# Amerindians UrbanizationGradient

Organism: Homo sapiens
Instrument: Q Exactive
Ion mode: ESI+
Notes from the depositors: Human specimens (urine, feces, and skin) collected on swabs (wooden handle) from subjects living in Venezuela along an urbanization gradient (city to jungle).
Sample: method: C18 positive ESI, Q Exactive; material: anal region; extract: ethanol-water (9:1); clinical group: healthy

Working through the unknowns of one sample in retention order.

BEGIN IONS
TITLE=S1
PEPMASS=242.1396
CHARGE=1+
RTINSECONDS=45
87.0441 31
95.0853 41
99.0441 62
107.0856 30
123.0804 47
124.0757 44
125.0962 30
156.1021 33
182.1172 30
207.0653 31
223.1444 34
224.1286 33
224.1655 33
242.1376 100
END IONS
Ion formula probably C12H20NO4+. Another ion of the same compound would help confirm this. Estimated probability 0.71.
Annotated peaks: 242.1376 = C12H20NO4+ precursor; 224.1286 = C12H18NO3+ (H2O lost); 182.1172 = C10H16NO2+ (C2H4O2 lost); 156.1021 = C8H14NO2+ (C4H6O2 lost); 124.0757 = C7H10NO+; 107.0856 = C8H11+; 99.0441 = C5H7O2+; 95.0853 = C7H11+; 87.0441 = C4H7O2+

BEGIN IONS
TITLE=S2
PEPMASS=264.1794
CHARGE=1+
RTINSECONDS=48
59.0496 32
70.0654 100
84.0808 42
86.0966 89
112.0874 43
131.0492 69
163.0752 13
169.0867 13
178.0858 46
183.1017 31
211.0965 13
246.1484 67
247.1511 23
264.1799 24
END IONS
Ion formula probably C12H26NO5+. Another ion of the same compound would help confirm this. Estimated probability 0.52.
Annotated peaks: 264.1799 = C12H26NO5+ precursor; 183.1017 = C10H15O3+ (C2H11NO2 lost); 169.0867 = C9H13O3+ (C3H13NO2 lost); 131.0492 = C9H7O+; 86.0966 = C5H12N+; 84.0808 = C5H10N+; 70.0654 = C4H8N+; 59.0496 = C3H7O+

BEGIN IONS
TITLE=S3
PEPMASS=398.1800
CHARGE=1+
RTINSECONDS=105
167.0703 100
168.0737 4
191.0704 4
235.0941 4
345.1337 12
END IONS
C19H28NO8+; most likely C19H24O8 as [M+NH4]+. No structure assigned. Estimated probability 0.90.
Annotated peaks: 345.1337 = C19H21O6+ (2 H2O + NH3 lost); 191.0704 = C11H11O3+; 167.0703 = C9H11O3+
Candidates for C19H24O8 [M+NH4]+, with the chance of each: 1,2-bis(4-hydroxy-3,5-dimethoxyphenyl)propane-1,3-diol, COc1cc(C(O)C(CO)c2cc(OC)c(O)c(OC)c2)cc(OC)c1O (0.15); COc1cc(CO)ccc1OC(CO)C(O)c1cc(OC)c(O)c(OC)c1 (0.04); not listed (0.81)

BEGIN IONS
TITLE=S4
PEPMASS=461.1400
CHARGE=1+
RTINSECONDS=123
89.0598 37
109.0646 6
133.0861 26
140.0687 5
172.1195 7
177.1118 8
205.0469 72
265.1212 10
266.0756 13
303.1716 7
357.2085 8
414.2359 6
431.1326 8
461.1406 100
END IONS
Ion formula probably C21H26NaO10+. The call may need more than this one scan. Estimated probability 0.58.
Annotated peaks: 461.1406 = C21H26NaO10+ precursor; 431.1326 = C20H24NaO9+ (CH2O lost); 266.0756 = C11H15NaO6+•; 205.0469 = C9H10NaO4+; 177.1118 = C8H17O4+; 109.0646 = C7H9O+; 89.0598 = C4H9O2+

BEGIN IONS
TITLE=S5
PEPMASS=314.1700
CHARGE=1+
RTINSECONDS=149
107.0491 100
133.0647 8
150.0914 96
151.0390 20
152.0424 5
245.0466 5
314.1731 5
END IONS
Candidate ion formulas, none certain: C14H24N3O5+, score 0.20.

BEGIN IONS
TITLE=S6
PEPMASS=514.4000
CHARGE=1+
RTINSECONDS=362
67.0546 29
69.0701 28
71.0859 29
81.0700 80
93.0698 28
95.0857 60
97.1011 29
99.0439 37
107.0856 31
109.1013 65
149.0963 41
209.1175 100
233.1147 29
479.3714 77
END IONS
Fragments with one fitting formula: 109.1013 C8H13+, 107.0856 C8H11+, 97.1011 C7H13+, 95.0857 C7H11+, 93.0698 C7H9+, 81.0700 C6H9+, 71.0859 C5H11+, 69.0701 C5H9+, 67.0546 C5H7+.

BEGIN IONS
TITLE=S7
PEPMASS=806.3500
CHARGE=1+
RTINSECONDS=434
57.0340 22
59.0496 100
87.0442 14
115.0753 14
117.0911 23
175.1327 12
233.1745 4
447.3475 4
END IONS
Fragments with one fitting formula: 87.0442 C4H7O2+, 59.0496 C3H7O+, 57.0340 C3H5O+.
